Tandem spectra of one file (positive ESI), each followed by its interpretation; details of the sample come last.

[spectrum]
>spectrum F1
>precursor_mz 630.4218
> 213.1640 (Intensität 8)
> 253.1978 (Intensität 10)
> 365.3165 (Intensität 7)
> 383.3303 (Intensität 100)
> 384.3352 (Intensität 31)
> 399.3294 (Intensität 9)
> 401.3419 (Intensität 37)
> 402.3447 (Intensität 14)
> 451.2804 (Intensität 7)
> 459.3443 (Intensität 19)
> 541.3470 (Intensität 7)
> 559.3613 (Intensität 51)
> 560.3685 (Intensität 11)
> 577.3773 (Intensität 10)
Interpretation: Ion formula probably C33H60NO10+. A better scan would help confirm this. Eluted at 332 s.

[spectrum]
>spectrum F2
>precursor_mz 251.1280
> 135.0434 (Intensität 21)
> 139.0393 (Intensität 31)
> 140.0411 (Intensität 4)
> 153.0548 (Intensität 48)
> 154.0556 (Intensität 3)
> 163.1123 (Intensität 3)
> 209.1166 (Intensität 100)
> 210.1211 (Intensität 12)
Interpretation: Ion C14H19O4+, likely [M+H]+ of C14H18O4; structure open. (p = 0.79). Eluted at 328 s.
Assigned peaks: m/z 135.0434 C8H7O2+ (C6H12O2 lost); m/z 139.0393 C7H7O3+ (C7H12O lost); m/z 153.0548 C8H9O3+ (C6H10O lost); m/z 209.1166 C12H17O3+ (C2H2O lost)

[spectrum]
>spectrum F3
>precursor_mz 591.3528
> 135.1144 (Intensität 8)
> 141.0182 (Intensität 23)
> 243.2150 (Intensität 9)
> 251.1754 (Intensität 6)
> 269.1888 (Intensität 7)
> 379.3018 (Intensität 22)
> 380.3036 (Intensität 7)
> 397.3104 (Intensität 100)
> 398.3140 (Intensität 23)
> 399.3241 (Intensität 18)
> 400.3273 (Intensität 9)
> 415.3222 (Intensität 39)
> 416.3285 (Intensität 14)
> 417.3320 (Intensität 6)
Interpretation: Neutral losses: C6H8O6 to 415.3222. Eluted at 337 s.

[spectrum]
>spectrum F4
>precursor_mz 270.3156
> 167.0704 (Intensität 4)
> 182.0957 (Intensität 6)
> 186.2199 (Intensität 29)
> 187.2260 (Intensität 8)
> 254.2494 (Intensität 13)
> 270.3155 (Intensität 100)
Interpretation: Ion formula C18H40N+; adduct and structure open. A better scan would help confirm this. Eluted at 731 s.

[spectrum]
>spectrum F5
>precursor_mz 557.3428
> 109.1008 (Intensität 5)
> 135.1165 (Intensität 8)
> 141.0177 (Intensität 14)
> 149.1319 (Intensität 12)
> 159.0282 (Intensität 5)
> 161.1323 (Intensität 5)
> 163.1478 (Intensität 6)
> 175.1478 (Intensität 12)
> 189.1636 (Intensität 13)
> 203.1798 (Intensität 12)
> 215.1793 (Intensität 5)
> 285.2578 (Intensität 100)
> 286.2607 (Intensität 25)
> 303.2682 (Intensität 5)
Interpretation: Ion C28H49N2O9+, likely [M+NH4]+ of C28H45NO9; structure open. Class: Steroids and steroid derivatives. (p = 0.76). Eluted at 306 s.
Assigned peaks: m/z 109.1008 C8H13+; m/z 135.1165 C10H15+; m/z 141.0177 C6H5O4+; m/z 149.1319 C11H17+; m/z 159.0282 C6H7O5+; m/z 161.1323 C12H17+; m/z 163.1478 C12H19+; m/z 175.1478 C13H19+; m/z 189.1636 C14H21+; m/z 203.1798 C15H23+; m/z 215.1793 C16H23+; m/z 285.2578 C21H33+; m/z 303.2682 C21H35O+
Structure candidates for C28H45NO9 [M+NH4]+, most likely first: CC(OC1OC(C(=O)O)C(O)C(O)C1O)C1CCC2C3CCC4CC(OC(N)=O)CCC4(C)C3CCC12C (in silico), p=0.07; CC(OC(N)=O)C1CCC2C3CCC4CC(OC5OC(C(=O)O)C(O)C(O)C5O)CCC4(C)C3CCC12C (in silico), p=0.03; other, p=0.90

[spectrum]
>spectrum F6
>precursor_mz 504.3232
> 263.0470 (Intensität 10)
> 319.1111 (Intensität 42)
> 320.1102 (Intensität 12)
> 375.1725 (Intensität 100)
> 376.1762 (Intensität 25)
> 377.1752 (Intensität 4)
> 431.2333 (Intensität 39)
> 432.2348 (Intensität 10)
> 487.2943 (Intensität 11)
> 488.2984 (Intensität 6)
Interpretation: Tentatively CC(C)(C)c1cc2c(c(C(C)(C)C)c1)OP(=O)(O)Oc1c(cc(C(C)(C)C)cc1C(C)(C)C)C2 (C29H43O4P, [M+NH4]+). (p = 0.61). Eluted at 468 s.
Assigned peaks: m/z 263.0470 C13H12O4P+; m/z 375.1725 C21H28O4P+ (C8H19N lost); m/z 431.2333 C25H36O4P+ (C4H11N lost); m/z 487.2943 C29H44O4P+ (NH3 lost)
Structure candidates for C29H43O4P [M+NH4]+, most likely first: CC(C)(C)c1cc2c(c(C(C)(C)C)c1)OP(=O)(O)Oc1c(cc(C(C)(C)C)cc1C(C)(C)C)C2, p=0.61; other, p=0.39

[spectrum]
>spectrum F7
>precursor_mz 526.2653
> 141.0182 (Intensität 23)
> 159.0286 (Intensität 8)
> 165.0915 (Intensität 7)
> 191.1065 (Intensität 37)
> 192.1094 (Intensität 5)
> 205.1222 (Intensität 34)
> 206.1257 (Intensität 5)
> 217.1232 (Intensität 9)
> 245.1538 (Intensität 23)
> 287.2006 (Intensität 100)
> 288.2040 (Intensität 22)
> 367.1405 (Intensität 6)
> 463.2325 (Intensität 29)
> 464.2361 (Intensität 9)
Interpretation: Ion C26H40NO10+, likely [M+NH4]+ of C26H36O10; structure open. Class: Prenol lipids. (p = 0.88). Eluted at 327 s.
Assigned peaks: m/z 141.0182 C6H5O4+; m/z 159.0286 C6H7O5+; m/z 165.0915 C10H13O2+; m/z 191.1065 C12H15O2+; m/z 205.1222 C13H17O2+; m/z 245.1538 C16H21O2+; m/z 287.2006 C19H27O2+; m/z 463.2325 C25H35O8+ (CH5NO2 lost)

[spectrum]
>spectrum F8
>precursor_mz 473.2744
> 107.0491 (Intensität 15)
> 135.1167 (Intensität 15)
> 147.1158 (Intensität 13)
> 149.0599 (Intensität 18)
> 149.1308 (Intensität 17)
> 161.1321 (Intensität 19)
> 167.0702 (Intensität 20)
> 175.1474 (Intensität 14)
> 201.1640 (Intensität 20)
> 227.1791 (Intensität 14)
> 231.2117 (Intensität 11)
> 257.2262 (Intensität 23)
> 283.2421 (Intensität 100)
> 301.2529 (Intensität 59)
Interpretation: Ion formula probably C24H41O9+. Another ion of the same compound would help confirm this. (p = 0.79). Eluted at 313 s.
Assigned peaks: m/z 107.0491 C7H7O+; m/z 135.1167 C10H15+; m/z 147.1158 C11H15+; m/z 149.0599 C9H9O2+; m/z 161.1321 C12H17+; m/z 167.0702 C9H11O3+; m/z 175.1474 C13H19+; m/z 201.1640 C15H21+; m/z 227.1791 C17H23+; m/z 257.2262 C19H29+; m/z 283.2421 C21H31+ (C3H10O9 lost); m/z 301.2529 C21H33O+ (C3H8O8 lost)

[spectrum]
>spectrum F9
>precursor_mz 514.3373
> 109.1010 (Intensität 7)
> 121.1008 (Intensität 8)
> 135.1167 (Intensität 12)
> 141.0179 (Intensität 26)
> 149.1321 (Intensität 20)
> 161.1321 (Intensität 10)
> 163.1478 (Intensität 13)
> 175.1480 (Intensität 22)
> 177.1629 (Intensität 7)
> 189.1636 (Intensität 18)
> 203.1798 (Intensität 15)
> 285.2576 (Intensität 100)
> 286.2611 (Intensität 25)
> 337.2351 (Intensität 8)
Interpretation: Tentatively Pregnanediol glucuronide, CC(O)C1CCC2C3CCC4CC(OC5OC(C(=O)O)C(O)C(O)C5O)CCC4(C)C3CCC12C or a related isomer (C27H44O8, [M+NH4]+). Class: Steroids and steroid derivatives. (p = 0.57). Eluted at 306 s.
Assigned peaks: m/z 109.1010 C8H13+; m/z 121.1008 C9H13+; m/z 135.1167 C10H15+; m/z 141.0179 C6H5O4+; m/z 149.1321 C11H17+; m/z 161.1321 C12H17+; m/z 163.1478 C12H19+; m/z 175.1480 C13H19+; m/z 177.1629 C13H21+; m/z 189.1636 C14H21+; m/z 203.1798 C15H23+; m/z 285.2576 C21H33+; m/z 337.2351 C20H33O4+ (C7H15NO4 lost)
Structure candidates for C27H44O8 [M+NH4]+, most likely first: Pregnanediol glucuronide, CC(O)C1CCC2C3CCC4CC(OC5OC(C(=O)O)C(O)C(O)C5O)CCC4(C)C3CCC12C, p=0.57; CC(O)C1CCC2C3CCC4CC(OC5C(O)OC(C(=O)O)C(O)C5O)CCC4(C)C3CCC12C, p=0.04; CC1CC2CC(OC3OC(C(=O)O)C(O)C(O)C3O)CCC2(C)C2CCC3(C)C(CCC3(C)O)C12, p=0.03; CC(OC1OC(C(=O)O)C(O)C(O)C1O)C1CCC2C3CCC4CC(O)CCC4(C)C3CCC12C (in silico), p=0.03; other, p=0.33

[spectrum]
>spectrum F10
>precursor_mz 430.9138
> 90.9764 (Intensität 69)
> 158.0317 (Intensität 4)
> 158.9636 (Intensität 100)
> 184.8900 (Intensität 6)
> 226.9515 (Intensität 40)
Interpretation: Likely salt cluster ion: C6H6O12Na7+. (p = 0.84). Eluted at 728 s.

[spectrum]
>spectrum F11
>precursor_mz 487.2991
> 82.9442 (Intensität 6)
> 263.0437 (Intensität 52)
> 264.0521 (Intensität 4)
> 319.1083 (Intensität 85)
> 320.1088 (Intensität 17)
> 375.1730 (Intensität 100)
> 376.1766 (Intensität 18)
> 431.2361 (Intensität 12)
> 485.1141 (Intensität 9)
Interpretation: Tentatively CC(C)(C)c1cc2c(c(C(C)(C)C)c1)OP(=O)(O)Oc1c(cc(C(C)(C)C)cc1C(C)(C)C)C2 (C29H43O4P, [M+H]+). Class: Organic phosphoric acids and derivatives. (p = 0.58). Eluted at 468 s.
Assigned peaks: m/z 319.1083 C17H20O4P+ (C12H24 lost); m/z 375.1730 C21H28O4P+ (C8H16 lost)
Structure candidates for C29H43O4P [M+H]+, most likely first: CC(C)(C)c1cc2c(c(C(C)(C)C)c1)OP(=O)(O)Oc1c(cc(C(C)(C)C)cc1C(C)(C)C)C2, p=0.58; other, p=0.42

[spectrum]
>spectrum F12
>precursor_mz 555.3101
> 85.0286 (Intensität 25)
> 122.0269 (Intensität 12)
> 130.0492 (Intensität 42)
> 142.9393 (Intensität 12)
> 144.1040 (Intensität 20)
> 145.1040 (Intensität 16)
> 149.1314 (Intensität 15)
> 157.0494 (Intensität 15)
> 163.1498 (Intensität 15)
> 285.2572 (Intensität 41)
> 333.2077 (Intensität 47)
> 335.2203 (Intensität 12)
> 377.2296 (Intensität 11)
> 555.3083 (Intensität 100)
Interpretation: By mass alone: 149.1314 C11H17+, 130.0492 C5H8NO3+, 85.0286 C4H5O2+. Tentative formulas, best first: C28H47N2O7S+ (81% of fragment height). Eluted at 310 s.

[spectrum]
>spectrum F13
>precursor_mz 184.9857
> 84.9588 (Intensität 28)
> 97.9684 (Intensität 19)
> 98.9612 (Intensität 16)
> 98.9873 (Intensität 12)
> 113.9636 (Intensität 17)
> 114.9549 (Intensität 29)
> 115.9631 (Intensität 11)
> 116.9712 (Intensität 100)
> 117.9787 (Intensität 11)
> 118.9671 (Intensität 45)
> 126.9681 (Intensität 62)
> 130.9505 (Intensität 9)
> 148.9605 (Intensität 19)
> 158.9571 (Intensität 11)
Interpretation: Reads as inorganic or metal-containing ion. (p = 0.80). Eluted at 733 s.

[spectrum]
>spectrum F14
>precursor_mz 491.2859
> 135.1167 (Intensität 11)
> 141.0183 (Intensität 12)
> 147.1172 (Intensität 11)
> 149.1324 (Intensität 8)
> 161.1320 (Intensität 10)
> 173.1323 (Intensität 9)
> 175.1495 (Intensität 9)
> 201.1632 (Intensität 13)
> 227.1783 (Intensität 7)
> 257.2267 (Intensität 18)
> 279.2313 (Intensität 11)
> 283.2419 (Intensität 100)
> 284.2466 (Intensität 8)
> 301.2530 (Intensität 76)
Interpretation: Ion C24H43O10+, likely [M+H]+ of C24H42O10; structure open. Another ion of the same compound would help confirm this. (p = 0.83). Eluted at 313 s.
Assigned peaks: m/z 135.1167 C10H15+; m/z 141.0183 C6H5O4+; m/z 147.1172 C11H15+; m/z 149.1324 C11H17+; m/z 161.1320 C12H17+; m/z 173.1323 C13H17+; m/z 201.1632 C15H21+; m/z 227.1783 C17H23+; m/z 257.2267 C19H29+; m/z 279.2313 C18H31O2+; m/z 283.2419 C21H31+; m/z 301.2530 C21H33O+ (C3H10O9 lost)

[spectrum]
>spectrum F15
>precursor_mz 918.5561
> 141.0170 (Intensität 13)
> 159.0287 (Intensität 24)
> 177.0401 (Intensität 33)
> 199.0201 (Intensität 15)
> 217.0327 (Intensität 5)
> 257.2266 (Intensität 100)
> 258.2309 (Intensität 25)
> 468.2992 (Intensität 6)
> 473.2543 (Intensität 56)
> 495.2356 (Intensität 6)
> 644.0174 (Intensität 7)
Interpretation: Ion C50H80NO14+, likely [2M+NH4]+ of C25H38O7; structure open. Another ion of the same compound would help confirm this. (p = 0.84). Eluted at 368 s.
Assigned peaks: m/z 141.0170 C6H5O4+; m/z 159.0287 C6H7O5+; m/z 217.0327 C8H9O7+; m/z 257.2266 C19H29+; m/z 495.2356 C29H35O7+

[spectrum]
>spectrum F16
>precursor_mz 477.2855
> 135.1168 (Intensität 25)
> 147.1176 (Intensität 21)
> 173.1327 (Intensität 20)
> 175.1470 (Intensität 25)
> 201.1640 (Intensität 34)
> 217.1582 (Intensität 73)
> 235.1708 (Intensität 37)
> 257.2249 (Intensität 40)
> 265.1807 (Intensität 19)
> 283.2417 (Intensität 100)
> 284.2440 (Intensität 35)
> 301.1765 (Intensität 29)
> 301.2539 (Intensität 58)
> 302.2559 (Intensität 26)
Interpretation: Ion formula probably C27H41O7+. (p = 0.72). Eluted at 315 s.
Assigned peaks: m/z 135.1168 C10H15+; m/z 173.1327 C13H17+; m/z 175.1470 C13H19+; m/z 201.1640 C15H21+; m/z 217.1582 C15H21O+; m/z 257.2249 C19H29+; m/z 265.1807 C16H25O3+; m/z 283.2417 C21H31+ (C6H10O7 lost)

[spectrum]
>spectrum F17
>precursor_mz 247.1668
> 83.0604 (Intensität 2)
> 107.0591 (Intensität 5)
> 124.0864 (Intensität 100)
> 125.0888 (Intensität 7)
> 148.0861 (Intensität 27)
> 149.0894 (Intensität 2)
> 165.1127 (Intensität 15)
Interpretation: Ion formula probably C12H19N6+. (p = 0.74). Eluted at 730 s.
Assigned peaks: m/z 124.0864 C6H10N3+ (C6H9N3 lost); m/z 148.0861 C8H10N3+ (C4H9N3 lost); m/z 165.1127 C8H13N4+ (C4H6N2 lost)

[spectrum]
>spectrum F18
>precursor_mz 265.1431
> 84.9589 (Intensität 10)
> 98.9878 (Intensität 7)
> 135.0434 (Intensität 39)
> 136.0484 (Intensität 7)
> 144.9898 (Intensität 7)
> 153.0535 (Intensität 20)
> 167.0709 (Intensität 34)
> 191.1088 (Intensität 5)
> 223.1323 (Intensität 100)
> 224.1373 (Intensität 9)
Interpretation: Ion formula probably C15H21O4+. Another ion of the same compound would help confirm this. (p = 0.84). Eluted at 375 s.
Assigned peaks: m/z 135.0434 C8H7O2+ (C7H14O2 lost); m/z 153.0535 C8H9O3+ (C7H12O lost); m/z 223.1323 C13H19O3+ (C2H2O lost)

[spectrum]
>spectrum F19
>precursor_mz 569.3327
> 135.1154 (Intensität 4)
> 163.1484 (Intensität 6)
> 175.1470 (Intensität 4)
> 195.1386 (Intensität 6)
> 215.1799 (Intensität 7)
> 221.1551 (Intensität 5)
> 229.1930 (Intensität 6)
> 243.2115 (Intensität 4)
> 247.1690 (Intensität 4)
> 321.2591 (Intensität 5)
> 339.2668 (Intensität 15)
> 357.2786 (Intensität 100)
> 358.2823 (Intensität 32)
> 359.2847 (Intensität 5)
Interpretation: [M+H]+ of C30H48O10; probably CC(CCC(=O)O)C1CCC2C3C(O)CC4CC(OC5OC(C(=O)O)C(O)C(O)C5O)CCC4(C)C3CCC12C or a near isomer. Class: Steroids and steroid derivatives. (p = 0.84). Eluted at 318 s.
Assigned peaks: m/z 163.1484 C12H19+; m/z 175.1470 C13H19+; m/z 215.1799 C16H23+; m/z 247.1690 C16H23O2+; m/z 339.2668 C24H35O+; m/z 357.2786 C24H37O2+

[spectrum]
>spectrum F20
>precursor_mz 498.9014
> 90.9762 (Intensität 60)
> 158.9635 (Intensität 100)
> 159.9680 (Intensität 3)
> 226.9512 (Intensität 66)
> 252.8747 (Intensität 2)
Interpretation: Likely salt cluster ion: C7H3O10F6Na6+. (p = 0.96). Eluted at 729 s.

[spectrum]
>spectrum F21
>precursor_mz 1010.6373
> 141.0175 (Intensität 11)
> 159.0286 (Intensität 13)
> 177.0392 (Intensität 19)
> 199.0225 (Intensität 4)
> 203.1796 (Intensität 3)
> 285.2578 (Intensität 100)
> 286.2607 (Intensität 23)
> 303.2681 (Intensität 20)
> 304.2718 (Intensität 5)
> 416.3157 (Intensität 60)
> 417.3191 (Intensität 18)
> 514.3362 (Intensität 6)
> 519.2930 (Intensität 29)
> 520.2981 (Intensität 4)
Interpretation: Ion C54H92NO16+, likely [2M+NH4]+ of C27H44O8; structure open. Class: Steroids and steroid derivatives. Another ion of the same compound would help confirm this. (p = 0.89). Eluted at 308 s.
Assigned peaks: m/z 141.0175 C6H5O4+; m/z 159.0286 C6H7O5+; m/z 177.0392 C6H9O6+; m/z 285.2578 C21H33+; m/z 303.2681 C21H35O+; m/z 416.3157 C26H42NO3+; m/z 514.3362 C27H48NO8+; m/z 519.2930 C29H43O8+

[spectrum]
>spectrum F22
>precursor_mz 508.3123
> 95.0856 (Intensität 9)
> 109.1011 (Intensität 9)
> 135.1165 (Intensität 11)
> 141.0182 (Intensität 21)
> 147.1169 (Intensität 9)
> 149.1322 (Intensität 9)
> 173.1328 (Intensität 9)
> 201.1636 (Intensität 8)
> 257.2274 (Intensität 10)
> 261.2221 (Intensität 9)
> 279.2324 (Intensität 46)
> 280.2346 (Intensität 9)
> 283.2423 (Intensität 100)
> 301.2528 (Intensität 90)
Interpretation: Ion C24H46NO10+, likely [M+NH4]+ of C24H42O10; structure open. Another ion of the same compound would help confirm this. (p = 0.88). Eluted at 313 s.
Assigned peaks: m/z 95.0856 C7H11+; m/z 109.1011 C8H13+; m/z 135.1165 C10H15+; m/z 141.0182 C6H5O4+; m/z 147.1169 C11H15+; m/z 149.1322 C11H17+; m/z 173.1328 C13H17+; m/z 201.1636 C15H21+; m/z 261.2221 C18H29O+; m/z 279.2324 C18H31O2+; m/z 283.2423 C21H31+; m/z 301.2528 C21H33O+

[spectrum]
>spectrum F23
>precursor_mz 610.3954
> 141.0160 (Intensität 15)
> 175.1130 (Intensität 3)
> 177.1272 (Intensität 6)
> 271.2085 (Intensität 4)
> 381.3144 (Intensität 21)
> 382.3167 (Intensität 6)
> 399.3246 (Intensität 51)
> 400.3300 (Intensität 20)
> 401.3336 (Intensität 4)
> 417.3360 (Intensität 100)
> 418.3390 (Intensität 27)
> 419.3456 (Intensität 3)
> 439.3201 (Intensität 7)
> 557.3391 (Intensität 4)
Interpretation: Ion C33H56NO9+, likely [M+NH4]+ of C33H52O9; structure open. A better scan would help confirm this. (p = 0.71). Eluted at 341 s.
Assigned peaks: m/z 177.1272 C12H17O+; m/z 381.3144 C27H41O+; m/z 399.3246 C27H43O2+; m/z 417.3360 C27H45O3+ (C6H11NO6 lost)

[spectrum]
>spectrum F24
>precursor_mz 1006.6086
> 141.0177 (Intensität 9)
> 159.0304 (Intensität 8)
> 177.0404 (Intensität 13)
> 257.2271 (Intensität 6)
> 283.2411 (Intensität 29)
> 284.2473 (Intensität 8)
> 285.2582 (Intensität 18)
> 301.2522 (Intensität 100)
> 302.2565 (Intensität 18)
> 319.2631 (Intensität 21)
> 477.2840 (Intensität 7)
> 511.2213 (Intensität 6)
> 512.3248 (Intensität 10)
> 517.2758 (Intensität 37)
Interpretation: Ion formula probably C54H88NO16+. Another ion of the same compound would help confirm this. (p = 0.71). Eluted at 319 s.
Assigned peaks: m/z 141.0177 C6H5O4+; m/z 257.2271 C19H29+; m/z 283.2411 C21H31+; m/z 285.2582 C21H33+; m/z 301.2522 C21H33O+; m/z 319.2631 C21H35O2+; m/z 477.2840 C27H41O7+; m/z 511.2213 C18H39O16+

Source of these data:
Source: Homo sapiens
Mass spectrometer: maXis
This injection: method: C18 RP-UHPLC, positive, Bruker maXis Impact; clinical group: pregnant; material: urine; treatment: before probiotic supplement
Data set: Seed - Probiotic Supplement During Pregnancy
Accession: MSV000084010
